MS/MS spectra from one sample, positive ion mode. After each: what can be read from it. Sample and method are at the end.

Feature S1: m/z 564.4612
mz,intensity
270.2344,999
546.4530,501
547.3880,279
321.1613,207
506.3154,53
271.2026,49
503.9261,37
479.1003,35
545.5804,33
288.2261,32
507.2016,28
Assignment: Mass differences fit H2O to 546.4530. Formula candidates: C34H62NO5+ 0.82. The first would be C34H61NO5 as [M+H]+. Retention time: 677 s.

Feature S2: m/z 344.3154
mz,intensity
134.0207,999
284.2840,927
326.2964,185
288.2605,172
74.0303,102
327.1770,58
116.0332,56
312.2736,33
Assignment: Ion formula probably C20H42NO3+. Retention time: 672 s.

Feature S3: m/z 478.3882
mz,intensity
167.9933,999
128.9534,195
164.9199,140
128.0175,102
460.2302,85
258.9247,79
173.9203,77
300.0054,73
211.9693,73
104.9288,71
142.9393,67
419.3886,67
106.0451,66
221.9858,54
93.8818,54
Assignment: Ion formula probably C29H52NO4+. This scan alone may not settle the call. Much of the strong signal is not assigned to this ion. Retention time: 709 s.

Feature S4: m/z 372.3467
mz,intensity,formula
372.3470,999,C22H46NO3+ (precursor)
129.0910,305,C7H13O2+
270.2792,235,C17H36NO+
316.3213,12,C19H42NO2+
190.1438,8,
Assignment: Ion formula probably C22H46NO3+. This scan alone may not settle the call. Confidence 0.77. Retention time: 712 s.

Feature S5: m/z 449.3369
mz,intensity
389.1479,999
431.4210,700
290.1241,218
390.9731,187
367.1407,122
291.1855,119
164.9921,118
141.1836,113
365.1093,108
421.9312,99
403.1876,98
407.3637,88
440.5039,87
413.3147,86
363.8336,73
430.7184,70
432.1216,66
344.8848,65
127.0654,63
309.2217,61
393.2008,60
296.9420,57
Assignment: Ion formula probably C26H45N2O4+. This scan alone may not settle the call. Much of the strong signal is not assigned to this ion. Retention time: 670 s.

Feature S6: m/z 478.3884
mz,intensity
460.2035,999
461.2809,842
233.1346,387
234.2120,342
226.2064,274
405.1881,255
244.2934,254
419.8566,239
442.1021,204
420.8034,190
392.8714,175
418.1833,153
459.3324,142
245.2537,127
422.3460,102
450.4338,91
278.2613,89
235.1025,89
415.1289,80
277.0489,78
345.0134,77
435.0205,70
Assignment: Ion formula probably C29H52NO4+. This scan alone may not settle the call. Much of the strong signal is not assigned to this ion. Retention time: 689 s.

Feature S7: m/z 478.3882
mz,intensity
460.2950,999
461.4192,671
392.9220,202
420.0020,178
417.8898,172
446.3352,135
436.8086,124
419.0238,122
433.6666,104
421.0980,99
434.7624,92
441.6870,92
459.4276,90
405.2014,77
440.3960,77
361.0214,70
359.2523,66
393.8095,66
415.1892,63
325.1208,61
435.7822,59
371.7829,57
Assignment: Ion formula probably C29H52NO4+. Much of the strong signal is not assigned to this ion. Retention time: 710 s.

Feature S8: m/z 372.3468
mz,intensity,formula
372.3468,999,C22H46NO3+ (precursor)
129.0909,154,C7H13O2+
298.3102,145,C19H40NO+
270.2790,118,C17H36NO+
101.0595,89,C5H9O2+
311.2942,44,C20H39O2+
186.0581,20,
106.0860,17,C4H12NO2+
111.0439,12,C6H7O2+
129.0551,11,C6H9O3+
283.2627,8,C18H35O2+
128.9537,7,
115.0935,7,
Assignment: Ion formula probably C22H46NO3+. This scan alone may not settle the call. Confidence 0.78. Retention time: 701 s.

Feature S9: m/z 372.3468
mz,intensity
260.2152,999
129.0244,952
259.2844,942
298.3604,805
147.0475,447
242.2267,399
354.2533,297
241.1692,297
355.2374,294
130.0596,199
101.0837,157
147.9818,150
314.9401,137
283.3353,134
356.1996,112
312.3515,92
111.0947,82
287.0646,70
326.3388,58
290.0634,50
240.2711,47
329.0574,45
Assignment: Ion formula probably C22H46NO3+. This scan alone may not settle the call. Much of the strong signal is not assigned to this ion. Retention time: 702 s.

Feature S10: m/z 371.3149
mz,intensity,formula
129.0546,999,C6H9O3+
111.0438,851,C6H7O2+
101.0594,363,C5H9O2+
147.0649,143,C6H11O4+
272.2938,139,
133.0856,117,
244.2632,116,
266.9966,92,
99.0439,85,C5H7O2+
285.0078,59,
273.2967,56,
355.0719,53,
164.9213,47,
177.1110,43,
161.1341,43,
284.9225,41,
203.1827,39,
132.8853,39,
272.0315,38,
253.9512,38,
261.0126,36,
251.1950,36,
Assignment: [M+H]+ of C22H42O4, probably Di(2-ethylhexyl) adipate, CCCCC(CC)COC(=O)CCCCC(=O)OCC(CC)CCCC. Class: Fatty Acyls. Confidence 0.73. Retention time: 716 s.
Structure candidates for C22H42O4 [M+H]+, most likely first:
- Di(2-ethylhexyl) adipate, CCCCC(CC)COC(=O)CCCCC(=O)OCC(CC)CCCC: 0.73
- Dioctyl adipate, CCCCCCCCOC(=O)CCCCC(=O)OCCCCCCCC: 0.07
- other: 0.20

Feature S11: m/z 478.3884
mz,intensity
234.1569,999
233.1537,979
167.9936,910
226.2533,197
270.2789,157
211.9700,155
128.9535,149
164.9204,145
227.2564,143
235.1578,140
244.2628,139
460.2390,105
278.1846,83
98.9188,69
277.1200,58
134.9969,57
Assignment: Ion formula probably C29H52NO4+. This scan alone may not settle the call. Retention time: 687 s.

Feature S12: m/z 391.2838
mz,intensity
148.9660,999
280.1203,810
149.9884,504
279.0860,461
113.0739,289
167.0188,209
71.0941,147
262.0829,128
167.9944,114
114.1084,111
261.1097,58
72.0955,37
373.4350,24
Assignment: The ion is C24H39O4+. This scan alone may not settle the call. Much of the strong signal is not assigned to this ion. Retention time: 733 s.

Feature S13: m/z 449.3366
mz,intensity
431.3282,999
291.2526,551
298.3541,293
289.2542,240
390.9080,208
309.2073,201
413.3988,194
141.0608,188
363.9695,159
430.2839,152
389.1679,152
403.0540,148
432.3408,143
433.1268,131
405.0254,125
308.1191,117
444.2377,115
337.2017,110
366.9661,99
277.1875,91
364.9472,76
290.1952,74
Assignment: Ion formula probably C26H45N2O4+. Retention time: 720 s.

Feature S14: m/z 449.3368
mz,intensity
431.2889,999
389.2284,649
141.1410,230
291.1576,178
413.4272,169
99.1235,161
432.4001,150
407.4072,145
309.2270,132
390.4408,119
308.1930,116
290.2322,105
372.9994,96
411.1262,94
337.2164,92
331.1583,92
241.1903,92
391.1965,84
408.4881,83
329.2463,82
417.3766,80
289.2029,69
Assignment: Ion formula probably C26H45N2O4+. This scan alone may not settle the call. Much of the strong signal is not assigned to this ion. Retention time: 660 s.

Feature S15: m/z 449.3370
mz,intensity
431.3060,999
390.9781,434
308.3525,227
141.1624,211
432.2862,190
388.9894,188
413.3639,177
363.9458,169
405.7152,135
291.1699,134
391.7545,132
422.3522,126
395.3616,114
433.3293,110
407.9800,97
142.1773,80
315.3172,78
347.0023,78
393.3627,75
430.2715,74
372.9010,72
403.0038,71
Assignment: Ion formula probably C26H45N2O4+. This scan alone may not settle the call. Much of the strong signal is not assigned to this ion. Retention time: 693 s.

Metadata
Organism or sample type: Homo sapiens
Extract: modified Folch chloroform/methanol
Method: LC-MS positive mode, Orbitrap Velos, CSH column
Material: plasma
Project: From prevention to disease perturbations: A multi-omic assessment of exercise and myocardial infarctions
